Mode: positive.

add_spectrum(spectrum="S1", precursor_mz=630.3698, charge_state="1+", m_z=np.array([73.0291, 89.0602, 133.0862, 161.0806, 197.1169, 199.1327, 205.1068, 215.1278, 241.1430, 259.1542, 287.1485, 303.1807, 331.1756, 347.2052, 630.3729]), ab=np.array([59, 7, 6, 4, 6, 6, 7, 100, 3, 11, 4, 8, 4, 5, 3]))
Low-mass fragments fit 133.0862 C6H13O3+, 89.0602 C4H9O2+. No confident formula. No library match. Retention 6.3 min.

add_spectrum(spectrum="S2", precursor_mz=718.4224, charge_state="1+", m_z=np.array([73.0291, 89.0600, 117.0548, 133.0860, 177.1118, 197.1168, 199.1324, 205.1073, 215.1277, 241.1434, 259.1539, 287.1488, 303.1819, 331.1732, 347.2063, 375.1990, 419.2269, 718.4235]), ab=np.array([88, 10, 4, 9, 4, 6, 5, 9, 100, 4, 17, 3, 9, 3, 4, 3, 3, 3]), annotation=["C3H5O2+", "C4H9O2+", "", "C6H13O3+", "", "C11H17O3+", "C11H19O3+", "C9H17O5+", "C11H19O4+", "C13H21O4+", "C13H23O5+", "", "", "", "", "", "", "C32H64NO16+ precursor"])
Tentative composition C32H64NO16+. Retention 6.3 min.

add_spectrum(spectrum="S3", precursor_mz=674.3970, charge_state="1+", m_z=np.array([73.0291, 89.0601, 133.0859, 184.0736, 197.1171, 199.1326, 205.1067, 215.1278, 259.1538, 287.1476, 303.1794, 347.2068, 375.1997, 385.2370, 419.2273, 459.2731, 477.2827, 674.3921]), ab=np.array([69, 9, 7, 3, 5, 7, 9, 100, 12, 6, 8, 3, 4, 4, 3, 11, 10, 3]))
Low-mass fragments fit 133.0859 C6H13O3+, 89.0601 C4H9O2+. No confident formula. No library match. Retention 6.3 min.

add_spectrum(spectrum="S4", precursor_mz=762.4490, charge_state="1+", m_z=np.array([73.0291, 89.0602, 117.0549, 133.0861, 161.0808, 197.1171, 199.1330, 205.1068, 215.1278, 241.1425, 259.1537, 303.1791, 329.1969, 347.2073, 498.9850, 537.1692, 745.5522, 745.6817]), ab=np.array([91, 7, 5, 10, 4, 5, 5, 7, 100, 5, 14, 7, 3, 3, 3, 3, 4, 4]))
Low-mass fragments fit 133.0861 C6H13O3+, 89.0602 C4H9O2+. No confident formula. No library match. Retention 6.3 min.

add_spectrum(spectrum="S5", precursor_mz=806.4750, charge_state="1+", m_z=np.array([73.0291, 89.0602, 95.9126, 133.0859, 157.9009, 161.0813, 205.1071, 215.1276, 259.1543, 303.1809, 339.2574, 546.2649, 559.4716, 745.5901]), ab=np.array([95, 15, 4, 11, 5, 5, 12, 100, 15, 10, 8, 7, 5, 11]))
Low-mass fragments fit 161.0813 C7H13O4+, 133.0859 C6H13O3+, 89.0602 C4H9O2+. Possible markers: 89.0602 (polyethylene glycol unit). No confident formula. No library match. Retention 6.3 min.

add_spectrum(spectrum="S6", precursor_mz=600.3380, charge_state="1+", m_z=np.array([85.0289, 97.0287, 105.0186, 109.0287, 127.0391, 145.0495, 149.1326, 159.0290, 185.1168, 213.0380, 231.0503, 281.2259, 299.2370, 317.2471, 335.2579]), ab=np.array([9, 4, 5, 4, 16, 7, 2, 3, 6, 2, 3, 8, 17, 15, 100]), annotation=["C4H5O2+", "C5H5O2+", "C3H5O4+", "", "C6H7O3+", "C6H9O4+", "", "", "C10H17O3+", "", "", "C21H29+", "C21H31O+", "C21H33O2+", "C21H35O3+"])
Tentative composition C30H50NO11+. Retention 6.4 min.

add_spectrum(spectrum="S7", precursor_mz=674.4321, charge_state="1+", m_z=np.array([87.0448, 89.0602, 133.0860, 177.1120, 184.0736, 243.1590, 269.1750, 287.1855, 331.2113, 339.2647, 339.2986, 339.3368, 339.4087, 375.2377, 419.2610, 459.2747, 477.2849, 639.3934]), ab=np.array([2, 25, 20, 5, 5, 100, 4, 19, 17, 3, 5, 3, 2, 7, 3, 6, 5, 3]), annotation=["", "C4H9O2+", "C6H13O3+", "C8H17O4+", "", "C13H23O4+", "", "C15H27O5+", "C17H31O6+", "", "", "", "", "", "", "", "", ""])
Likely formula C31H60O14 ([M+NH4]+, ion C31H64NO14+). Retention 6.5 min.
Structure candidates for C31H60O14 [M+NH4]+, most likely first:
  O=C(O)CCCCCCCCCC(=O)OCCOCCOCCOCCOCCOCCOCCOCCOCCOCCO (in silico): 0.09
  O=C(CCCCCCCCCC(=O)OCCOCCOCCOCCOCCOCCO)OCCOCCOCCOCCO (in silico): 0.03
  not listed: 0.88

add_spectrum(spectrum="S8", precursor_mz=718.4590, charge_state="1+", m_z=np.array([87.0442, 89.0602, 133.0860, 177.1126, 243.1591, 251.1076, 287.1855, 318.7266, 331.2104, 375.2378]), ab=np.array([2, 26, 20, 6, 100, 2, 17, 2, 16, 7]), annotation=["", "C4H9O2+", "C6H13O3+", "C8H17O4+", "C13H23O4+", "", "C15H27O5+", "", "", "C19H35O7+"])
Likely formula C33H64O15 ([M+NH4]+, ion C33H68NO15+). Retention 6.5 min.

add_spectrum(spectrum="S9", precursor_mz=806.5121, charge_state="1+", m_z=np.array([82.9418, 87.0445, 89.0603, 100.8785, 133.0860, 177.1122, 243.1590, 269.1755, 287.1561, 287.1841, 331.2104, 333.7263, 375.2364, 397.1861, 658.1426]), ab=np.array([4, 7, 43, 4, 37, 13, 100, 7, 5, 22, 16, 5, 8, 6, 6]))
Low-mass fragments fit 133.0860 C6H13O3+, 87.0445 C4H7O2+. Possible markers: 133.0860 (polyethylene glycol unit). No confident formula. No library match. Retention 6.5 min.

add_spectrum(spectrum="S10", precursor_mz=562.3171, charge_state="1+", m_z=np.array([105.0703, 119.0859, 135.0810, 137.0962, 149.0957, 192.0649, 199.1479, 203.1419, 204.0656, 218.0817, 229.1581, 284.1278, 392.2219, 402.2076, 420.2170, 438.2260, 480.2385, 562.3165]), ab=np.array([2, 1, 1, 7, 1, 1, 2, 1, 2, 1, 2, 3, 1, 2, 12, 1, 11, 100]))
Low-mass fragments fit 137.0962 C9H13O+, 135.0810 C9H11O+, 119.0859 C9H11+, 105.0703 C8H9+. No confident formula. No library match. Retention 6.5 min.

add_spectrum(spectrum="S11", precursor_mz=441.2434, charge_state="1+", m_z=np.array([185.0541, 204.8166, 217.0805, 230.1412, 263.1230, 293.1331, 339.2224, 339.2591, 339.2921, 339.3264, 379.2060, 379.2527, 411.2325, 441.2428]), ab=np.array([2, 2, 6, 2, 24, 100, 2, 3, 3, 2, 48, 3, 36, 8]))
Precursor loses CH2O to 411.2325. Ranked ion formulas (unconfirmed): C20H42O6PS+ 0.08. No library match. Retention 6.5 min.

add_spectrum(spectrum="S12", precursor_mz=579.2927, charge_state="1+", m_z=np.array([67.0550, 69.0706, 81.0705, 83.0860, 95.0861, 98.9846, 109.0287, 109.1016, 121.1016, 123.1171, 155.0104, 163.1479, 245.2260, 261.2211, 263.2371, 317.0630, 337.2735, 353.2680]), ab=np.array([8, 5, 18, 6, 18, 14, 5, 13, 7, 9, 100, 7, 15, 6, 32, 11, 66, 8]), annotation=["C5H7+", "C5H9+", "C6H9+", "C6H11+", "C7H11+", "H4O4P+", "C6H5O2+", "C8H13+", "C9H13+", "C9H15+", "C3H8O5P+", "C12H19+", "C18H29+", "C18H29O+", "C18H31O+", "C9H18O10P+", "C21H37O3+", "C21H37O4+"])
Tentative composition C27H48O11P+. Retention 6.6 min.

add_spectrum(spectrum="S13", precursor_mz=827.3672, charge_state="1+", m_z=np.array([109.0288, 109.1011, 169.0494, 191.0314, 251.0527, 293.0650, 315.0874, 339.2924, 339.3273, 339.3821, 377.1593, 395.1676, 413.1776, 437.1776, 455.1879, 683.2597, 745.9267, 827.3663]), ab=np.array([5, 4, 6, 21, 7, 3, 5, 4, 6, 3, 3, 6, 10, 15, 21, 2, 5, 100]), annotation=["C6H5O2+", "C8H13+", "C8H9O4+", "C8H8NaO4+", "C10H12NaO6+", "C14H13O7+", "C17H15O6+", "", "", "", "C20H25O7+", "C18H28NaO8+", "C18H30NaO9+", "C20H30NaO9+", "C20H32NaO10+", "", "", "C38H60NaO18+ precursor"])
Likely formula C38H60O18 ([M+Na]+, ion C38H60NaO18+). Retention 6.8 min.

add_spectrum(spectrum="S14", precursor_mz=619.2852, charge_state="1+", m_z=np.array([81.0704, 95.0860, 109.1015, 120.9664, 176.9922, 195.0017, 203.0534, 265.0084, 265.0351, 283.0191, 301.0154, 337.2737, 357.0579, 377.2655, 439.2221, 457.2343, 601.2734, 619.2852]), ab=np.array([3, 2, 2, 2, 14, 2, 10, 31, 3, 85, 2, 36, 6, 10, 83, 16, 6, 100]), annotation=["", "", "", "", "C3H7NaO5P+", "", "C6H12NaO6+", "C6H11NaO8P+", "", "C6H13NaO9P+", "", "C21H37O3+", "C11H18O11P+", "C21H38NaO4+", "C21H37NaO6P+ (loss of C6H12O6)", "", "", "C27H49NaO12P+ precursor"])
Tentatively the lipid LPI 18:2 (C27H49O12P, [M+Na]+). Retention 6.9 min.

add_spectrum(spectrum="S15", precursor_mz=579.2925, charge_state="1+", m_z=np.array([67.0549, 81.0704, 95.0860, 98.9846, 107.0860, 109.1015, 121.1014, 123.1172, 133.1012, 137.1328, 149.1324, 155.0104, 161.1329, 245.2262, 263.2368, 317.0634, 337.2735, 353.2665]), ab=np.array([8, 17, 17, 14, 6, 13, 8, 6, 5, 5, 6, 100, 5, 16, 28, 13, 72, 9]), annotation=["C5H7+", "C6H9+", "C7H11+", "H4O4P+", "C8H11+", "C8H13+", "C9H13+", "C9H15+", "C10H13+", "C10H17+", "C11H17+", "C3H8O5P+", "C12H17+", "C18H29+", "C18H31O+", "C9H18O10P+", "C21H37O3+", ""])
Tentative composition C27H48O11P+. Class: Glycerophospholipids. Retention 7.1 min.

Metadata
Source: Kerria japonica
Mass spectrometer: Orbitrap Fusion
Preparation in this study: Methanolic extracts of plant tissue analysed on an Orbitrap Fusion mass spectrometer.
Material: leaf
Extract: methanol
Method: Orbitrap Fusion
Project: Moroidin producing plant extracts
Repository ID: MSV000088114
